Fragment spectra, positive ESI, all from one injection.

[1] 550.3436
[87.0441,120] C4H7O2+
[89.0598,1000] C4H9O2+
[101.0597,121] C5H9O2+
[133.0859,866] C6H13O3+
[145.0858,156] C7H13O3+
[177.1121,231] C8H17O4+
[189.1126,68] C9H17O4+
[195.1226,59] C8H19O5+
[533.3162,161] C23H49O13+
[534.3203,56]
-> [M+NH4]+ of C23H48O13; a weak lead is OCCOCCOCCOCC(COCCOCCO)(COCCOCCO)COCCOCCO or something close to it. Estimated probability 0.51. tR 168 s.

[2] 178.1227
[88.0216,41]
[91.0542,122] C7H7+
[95.0864,24]
[119.0491,433] C8H7O+
[120.0540,45]
[133.0648,129] C9H9O+
[150.0552,42]
[161.0598,650]
[162.0634,38]
[178.1226,1000] C11H16NO+ precursor
-> The ion is C11H16NO+. Estimated probability 1.00. tR 168 s.

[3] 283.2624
[81.0701,730] C6H9+
[83.0857,425] C6H11+
[85.1013,314] C6H13+
[95.0856,593] C7H11+
[97.1012,406] C7H13+
[109.1012,307] C8H13+
[123.1168,631]
[135.1168,314]
[202.1073,1000]
[243.1462,451]
-> The ion is C18H35O2+. Estimated probability 1.00. tR 169 s.

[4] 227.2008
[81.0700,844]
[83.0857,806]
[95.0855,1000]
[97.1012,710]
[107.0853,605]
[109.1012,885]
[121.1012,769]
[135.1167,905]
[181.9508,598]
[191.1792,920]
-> Losses from the precursor: 2 H2O to 191.1792. By mass alone: 109.1012 C8H13+, 97.1012 C7H13+, 95.0855 C7H11+, 83.0857 C6H11+, 81.0700 C6H9+. tR 169 s.

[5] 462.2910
[87.0441,101] C4H7O2+
[89.0597,1000] C4H9O2+
[101.0597,208] C5H9O2+
[133.0859,957] C6H13O3+
[145.0858,179] C7H13O3+
[177.1120,224] C8H17O4+
[189.1123,65] C9H17O4+
[239.1493,70] C10H23O6+
[445.2642,375] C19H41O11+
[446.2665,75]
-> [M+NH4]+ of C19H40O11; a weak lead is OCCOCCOCCOCCOCCOCCOCCOCCOCCOCO or something close to it. Estimated probability 0.50. tR 170 s.
Possible structures for C19H40O11 [M+NH4]+ (probability): OCCOCCOCCOCCOCCOCCOCCOCCOCC(O)CO (in silico): 0.08; OCCOCCOCCOCCOCCOCCOCCOCCOCCOCO: 0.03; not listed: 0.89

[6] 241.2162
[81.0701,936] C6H9+
[83.0856,1000] C6H11+
[95.0855,960] C7H11+
[97.1012,684] C7H13+
[109.1012,831] C8H13+
[121.1011,753]
[123.1168,544]
[135.1169,768]
[149.1327,628]
[205.1951,644] C15H25+
-> C15H29O2+; most likely C15H28O2 as [M+H]+. No structure assigned. Estimated probability 0.85. tR 170 s.

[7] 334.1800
[80.0272,27]
[81.0709,56] C6H9+
[115.0391,42] C5H7O3+
[120.0574,1000] C5H11ClN+
[121.0608,69]
[122.0544,190]
[123.1167,199]
[146.0748,26]
[311.1943,22]
[334.1773,159] C16H29ClNO4+ precursor
-> C16H29ClNO4+; most likely C16H28ClNO4 as [M+H]+. No structure assigned. Estimated probability 0.76. tR 171 s.
Possible structures for C16H28ClNO4 [M+H]+ (probability): CC1(C)CC(OC(=O)CCCC(=O)O)CC(C)(C)N1CCCl (in silico): 0.14; not listed: 0.86

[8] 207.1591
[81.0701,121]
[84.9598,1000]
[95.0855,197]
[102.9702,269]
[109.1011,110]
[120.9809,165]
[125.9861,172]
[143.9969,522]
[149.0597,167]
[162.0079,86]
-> Best ion formula, uncertain: C10H23O4+. Much of the strong signal is not assigned to this ion. tR 171 s.

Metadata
Organisms in the study include: Homo sapiens, Propionibacterium acnes
Mass spectrometer: Q Exactive
Preparation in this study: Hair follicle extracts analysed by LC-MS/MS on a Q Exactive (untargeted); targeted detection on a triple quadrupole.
Study: hair follicles propimycin detection
Keywords: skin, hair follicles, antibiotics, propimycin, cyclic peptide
